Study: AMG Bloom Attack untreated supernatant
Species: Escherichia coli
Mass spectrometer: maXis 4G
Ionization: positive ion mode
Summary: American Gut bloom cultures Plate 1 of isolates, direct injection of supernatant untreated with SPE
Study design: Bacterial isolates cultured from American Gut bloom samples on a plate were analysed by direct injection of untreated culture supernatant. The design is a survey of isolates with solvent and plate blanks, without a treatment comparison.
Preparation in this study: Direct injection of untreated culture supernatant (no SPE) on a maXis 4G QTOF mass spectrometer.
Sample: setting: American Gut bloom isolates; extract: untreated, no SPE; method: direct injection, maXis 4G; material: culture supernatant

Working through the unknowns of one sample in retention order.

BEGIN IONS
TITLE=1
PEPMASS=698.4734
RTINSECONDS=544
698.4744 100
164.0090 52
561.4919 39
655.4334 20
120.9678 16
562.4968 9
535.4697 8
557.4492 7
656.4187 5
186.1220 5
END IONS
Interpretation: C36H70NNaO8P+; most likely C36H70NO8P as [M+Na]+. No structure assigned.
Fragment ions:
120.9678 C2H2O4P+
164.0090 C2H8NNaO4P+
535.4697 C32H64NaO4+
655.4334 C34H65NaO8P+
698.4744 precursor

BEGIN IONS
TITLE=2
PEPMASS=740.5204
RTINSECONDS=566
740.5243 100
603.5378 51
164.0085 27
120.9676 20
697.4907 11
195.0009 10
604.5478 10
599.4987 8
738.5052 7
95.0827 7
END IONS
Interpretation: Likely the lipid PE 34:1 (C39H76NO8P, [M+Na]+).
Fragment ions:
164.0085 C2H8NNaO4P+
599.4987 C37H68NaO4+
604.5478 C35H75NO4P+
740.5243 precursor

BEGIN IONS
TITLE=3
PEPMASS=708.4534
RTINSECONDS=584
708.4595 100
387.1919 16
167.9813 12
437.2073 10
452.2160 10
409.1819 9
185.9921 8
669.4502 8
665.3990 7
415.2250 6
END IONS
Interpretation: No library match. No confident formula.

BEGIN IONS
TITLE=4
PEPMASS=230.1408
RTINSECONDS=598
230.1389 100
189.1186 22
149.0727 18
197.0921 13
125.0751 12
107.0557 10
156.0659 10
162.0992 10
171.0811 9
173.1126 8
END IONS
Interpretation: Best ion formula, uncertain: C12H16N5+. This ion alone may not settle the call.

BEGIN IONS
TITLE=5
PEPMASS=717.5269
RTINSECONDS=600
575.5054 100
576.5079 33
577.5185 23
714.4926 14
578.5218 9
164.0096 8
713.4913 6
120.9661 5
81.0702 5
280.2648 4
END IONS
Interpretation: Best ion formula, uncertain: C39H75NO8P+. The selected precursor is its M+1 isotope peak.

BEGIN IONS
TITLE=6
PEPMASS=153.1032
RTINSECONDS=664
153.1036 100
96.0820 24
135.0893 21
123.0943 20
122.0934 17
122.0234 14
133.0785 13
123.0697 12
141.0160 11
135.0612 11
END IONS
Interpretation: Best ion formula, uncertain: C8H13N2O+. A better scan would help confirm this.

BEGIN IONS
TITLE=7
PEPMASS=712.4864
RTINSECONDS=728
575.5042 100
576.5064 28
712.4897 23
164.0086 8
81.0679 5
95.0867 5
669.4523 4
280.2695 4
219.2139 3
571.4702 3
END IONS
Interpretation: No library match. Candidate ion formulas, none certain: C37H72NNaO8P+ (72% of fragment height).

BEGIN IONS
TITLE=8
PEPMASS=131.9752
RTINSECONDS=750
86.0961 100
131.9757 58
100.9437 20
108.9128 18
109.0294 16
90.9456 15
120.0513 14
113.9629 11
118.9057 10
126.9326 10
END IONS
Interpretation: Reads as iron adduct ion (FeC2H6NO2+). A better scan would help confirm this.

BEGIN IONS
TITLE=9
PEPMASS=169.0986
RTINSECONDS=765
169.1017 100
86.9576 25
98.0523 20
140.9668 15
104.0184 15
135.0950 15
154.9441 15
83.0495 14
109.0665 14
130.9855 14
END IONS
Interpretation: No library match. No confident formula.
